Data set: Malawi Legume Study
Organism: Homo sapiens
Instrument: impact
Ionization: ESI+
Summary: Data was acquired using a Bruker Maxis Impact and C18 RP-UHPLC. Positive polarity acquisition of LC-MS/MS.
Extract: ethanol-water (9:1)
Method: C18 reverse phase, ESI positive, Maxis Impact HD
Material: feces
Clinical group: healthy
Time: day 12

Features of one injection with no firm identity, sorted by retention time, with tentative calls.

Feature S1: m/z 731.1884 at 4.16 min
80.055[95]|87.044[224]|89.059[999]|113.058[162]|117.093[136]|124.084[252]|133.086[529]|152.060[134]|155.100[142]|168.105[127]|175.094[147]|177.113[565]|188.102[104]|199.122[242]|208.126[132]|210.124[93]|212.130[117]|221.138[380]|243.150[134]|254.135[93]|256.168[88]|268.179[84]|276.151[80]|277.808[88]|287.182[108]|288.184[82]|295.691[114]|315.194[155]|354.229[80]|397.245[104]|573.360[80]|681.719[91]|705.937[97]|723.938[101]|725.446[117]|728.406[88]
By mass alone: 89.059 C4H9O2+, 87.044 C4H7O2+.

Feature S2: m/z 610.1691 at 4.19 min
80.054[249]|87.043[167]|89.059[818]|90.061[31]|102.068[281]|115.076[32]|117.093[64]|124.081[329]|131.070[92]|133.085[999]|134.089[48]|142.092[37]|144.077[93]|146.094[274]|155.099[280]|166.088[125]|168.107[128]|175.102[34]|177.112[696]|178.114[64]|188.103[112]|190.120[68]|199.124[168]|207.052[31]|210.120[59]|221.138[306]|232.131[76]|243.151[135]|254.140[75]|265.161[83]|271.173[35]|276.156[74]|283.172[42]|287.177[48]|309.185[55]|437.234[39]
By mass alone: 89.059 C4H9O2+, 87.043 C4H7O2+.

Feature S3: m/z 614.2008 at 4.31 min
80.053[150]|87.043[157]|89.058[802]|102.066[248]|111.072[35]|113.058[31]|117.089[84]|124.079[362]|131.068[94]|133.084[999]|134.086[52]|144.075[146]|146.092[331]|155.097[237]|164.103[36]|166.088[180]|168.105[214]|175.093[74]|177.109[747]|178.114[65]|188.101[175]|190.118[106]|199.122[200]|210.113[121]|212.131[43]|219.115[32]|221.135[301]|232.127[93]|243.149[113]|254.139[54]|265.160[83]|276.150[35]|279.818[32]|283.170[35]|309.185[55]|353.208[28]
By mass alone: 144.075 C5H10N3O2+, 89.058 C4H9O2+, 87.043 C4H7O2+.

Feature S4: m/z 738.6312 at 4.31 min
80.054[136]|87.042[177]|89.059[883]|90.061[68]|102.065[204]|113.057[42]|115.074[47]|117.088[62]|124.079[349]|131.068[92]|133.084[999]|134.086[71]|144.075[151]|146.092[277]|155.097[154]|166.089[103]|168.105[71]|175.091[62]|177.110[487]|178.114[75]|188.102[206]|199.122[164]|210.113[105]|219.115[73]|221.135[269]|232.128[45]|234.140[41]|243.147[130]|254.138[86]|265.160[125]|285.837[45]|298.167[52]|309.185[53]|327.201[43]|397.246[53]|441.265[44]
By mass alone: 102.065 C3H8N3O+, 89.059 C4H9O2+.

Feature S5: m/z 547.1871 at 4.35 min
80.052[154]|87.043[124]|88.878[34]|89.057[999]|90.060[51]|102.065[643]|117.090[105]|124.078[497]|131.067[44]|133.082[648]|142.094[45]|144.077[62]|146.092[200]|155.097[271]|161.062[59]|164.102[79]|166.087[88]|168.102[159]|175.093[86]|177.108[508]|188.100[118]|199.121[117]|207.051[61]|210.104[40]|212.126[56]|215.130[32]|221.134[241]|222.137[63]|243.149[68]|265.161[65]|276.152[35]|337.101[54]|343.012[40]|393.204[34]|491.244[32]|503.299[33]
By mass alone: 102.065 C3H8N3O+, 87.043 C4H7O2+.

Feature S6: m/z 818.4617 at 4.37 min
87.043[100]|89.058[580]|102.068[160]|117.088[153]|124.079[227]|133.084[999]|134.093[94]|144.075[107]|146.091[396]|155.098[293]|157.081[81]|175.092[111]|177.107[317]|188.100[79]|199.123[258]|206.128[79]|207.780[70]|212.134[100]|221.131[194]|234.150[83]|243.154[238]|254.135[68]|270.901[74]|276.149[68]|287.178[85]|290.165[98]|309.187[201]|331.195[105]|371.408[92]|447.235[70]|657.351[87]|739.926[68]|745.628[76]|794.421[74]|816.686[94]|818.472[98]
By mass alone: 146.091 C5H12N3O2+, 87.043 C4H7O2+.

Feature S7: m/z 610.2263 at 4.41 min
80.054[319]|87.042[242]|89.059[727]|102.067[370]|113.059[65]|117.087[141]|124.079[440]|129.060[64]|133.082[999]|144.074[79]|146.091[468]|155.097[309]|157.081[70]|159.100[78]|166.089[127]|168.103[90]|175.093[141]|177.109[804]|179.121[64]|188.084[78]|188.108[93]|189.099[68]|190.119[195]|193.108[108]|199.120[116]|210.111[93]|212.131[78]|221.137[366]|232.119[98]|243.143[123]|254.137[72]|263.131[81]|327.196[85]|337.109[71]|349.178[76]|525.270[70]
By mass alone: 146.091 C5H12N3O2+, 89.059 C4H9O2+.

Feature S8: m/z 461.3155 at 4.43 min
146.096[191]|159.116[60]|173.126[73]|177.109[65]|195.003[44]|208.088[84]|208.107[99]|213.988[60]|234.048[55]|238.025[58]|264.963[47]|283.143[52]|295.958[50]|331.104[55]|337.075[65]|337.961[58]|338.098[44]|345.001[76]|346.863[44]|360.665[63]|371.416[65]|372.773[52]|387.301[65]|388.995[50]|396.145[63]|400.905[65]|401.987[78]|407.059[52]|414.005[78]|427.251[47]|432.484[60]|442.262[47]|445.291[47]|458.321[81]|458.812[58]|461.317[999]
By mass alone: 159.116 C12H15+, 146.096 C10H12N+.

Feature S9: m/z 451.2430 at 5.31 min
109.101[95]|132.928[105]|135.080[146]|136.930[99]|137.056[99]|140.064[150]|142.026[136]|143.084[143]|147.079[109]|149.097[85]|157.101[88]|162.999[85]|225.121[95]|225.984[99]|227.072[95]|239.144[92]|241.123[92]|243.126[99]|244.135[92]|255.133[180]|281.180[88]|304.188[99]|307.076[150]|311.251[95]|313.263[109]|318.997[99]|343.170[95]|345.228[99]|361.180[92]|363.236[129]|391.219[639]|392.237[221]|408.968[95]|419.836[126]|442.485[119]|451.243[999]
Neutral losses: C2H4O2 to 391.219. By mass alone: 157.101 C12H13+, 149.097 C10H13O+, 109.101 C8H13+.

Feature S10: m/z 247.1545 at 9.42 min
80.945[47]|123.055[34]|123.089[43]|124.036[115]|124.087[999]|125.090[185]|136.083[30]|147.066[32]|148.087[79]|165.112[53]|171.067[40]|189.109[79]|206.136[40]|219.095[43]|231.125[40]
Formula candidates: C12H23O5+ 0.43; C13H19N4O+ 0.09.

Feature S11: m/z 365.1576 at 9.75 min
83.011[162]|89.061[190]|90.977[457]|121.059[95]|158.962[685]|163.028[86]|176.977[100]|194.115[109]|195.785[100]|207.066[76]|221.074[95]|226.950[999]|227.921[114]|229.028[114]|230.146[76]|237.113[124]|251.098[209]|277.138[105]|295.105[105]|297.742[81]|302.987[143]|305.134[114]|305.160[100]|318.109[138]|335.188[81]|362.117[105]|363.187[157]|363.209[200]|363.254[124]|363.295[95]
Neutral losses: C2H4O2 to 305.134. By mass alone: 89.061 C4H9O2+.
